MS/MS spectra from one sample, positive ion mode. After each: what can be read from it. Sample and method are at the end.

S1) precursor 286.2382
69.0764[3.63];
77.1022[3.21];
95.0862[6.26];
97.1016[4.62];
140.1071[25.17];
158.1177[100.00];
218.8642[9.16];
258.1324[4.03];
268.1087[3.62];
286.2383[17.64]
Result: Fragment formulas: 158.1177 C8H16NO2+, 140.1071 C8H14NO+, 97.1016 C7H13+, 95.0862 C7H11+. C16H32NO3+; most likely C16H31NO3 as [M+H]+. No structure assigned. Estimated probability 0.73. Eluted at 505 s.

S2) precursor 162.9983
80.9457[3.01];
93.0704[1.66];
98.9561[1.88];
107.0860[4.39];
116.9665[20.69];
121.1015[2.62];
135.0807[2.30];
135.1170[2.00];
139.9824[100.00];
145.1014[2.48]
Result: Likely inorganic or metal-containing ion. Estimated probability 0.80. Eluted at 510 s.

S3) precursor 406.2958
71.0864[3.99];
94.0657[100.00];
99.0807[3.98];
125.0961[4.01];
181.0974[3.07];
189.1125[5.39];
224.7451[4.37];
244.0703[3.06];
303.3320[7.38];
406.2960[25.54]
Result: Ion formula probably C24H40NO4+. Estimated probability 0.80. Eluted at 504 s.

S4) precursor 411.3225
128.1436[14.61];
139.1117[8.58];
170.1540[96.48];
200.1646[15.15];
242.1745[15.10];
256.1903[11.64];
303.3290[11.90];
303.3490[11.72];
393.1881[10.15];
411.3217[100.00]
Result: Fragments with one fitting formula: 170.1540 C10H20NO+, 139.1117 C9H15O+, 128.1436 C8H18N+. Tentative formulas, best first: C23H43N2O4+ 0.30. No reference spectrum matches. Eluted at 505 s.

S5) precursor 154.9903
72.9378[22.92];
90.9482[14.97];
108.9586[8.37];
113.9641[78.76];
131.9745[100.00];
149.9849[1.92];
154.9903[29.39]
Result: Likely inorganic or metal-containing ion. Estimated probability 0.80. Eluted at 513 s.

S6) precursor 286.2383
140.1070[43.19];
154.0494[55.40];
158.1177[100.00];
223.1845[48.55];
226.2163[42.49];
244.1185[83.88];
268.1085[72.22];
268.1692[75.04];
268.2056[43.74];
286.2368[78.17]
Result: Ion formula probably C16H32NO3+. A better scan would help confirm this. Eluted at 511 s.

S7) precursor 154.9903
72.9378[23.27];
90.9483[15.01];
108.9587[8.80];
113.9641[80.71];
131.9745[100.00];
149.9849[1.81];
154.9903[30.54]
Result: Likely inorganic or metal-containing ion. Estimated probability 0.80. Eluted at 507 s.

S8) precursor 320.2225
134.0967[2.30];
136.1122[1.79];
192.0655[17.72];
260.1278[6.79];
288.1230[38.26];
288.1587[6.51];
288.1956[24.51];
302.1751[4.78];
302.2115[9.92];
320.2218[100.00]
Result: Neutral losses: H2O to 302.2115. Fragments with one fitting formula: 134.0967 C9H12N+. Formula: undetermined. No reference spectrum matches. Eluted at 515 s.

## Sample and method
Listed for the study as a whole: Synechococcus, environmental samples
Acquired on: Orbitrap QExactive HF
Preparation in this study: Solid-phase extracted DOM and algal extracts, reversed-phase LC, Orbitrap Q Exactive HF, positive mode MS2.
Study design: Interlaboratory comparison of LC-MS/MS analysis of marine dissolved organic matter and algal extracts. Samples include algal extract, a marine DOM mixture, and their mixtures at different ratios, with blanks and QC.
Material: algal extract
Study: DOM Interlab-LCMS 2021 - lab15
Keywords: DOM, Interlab Study
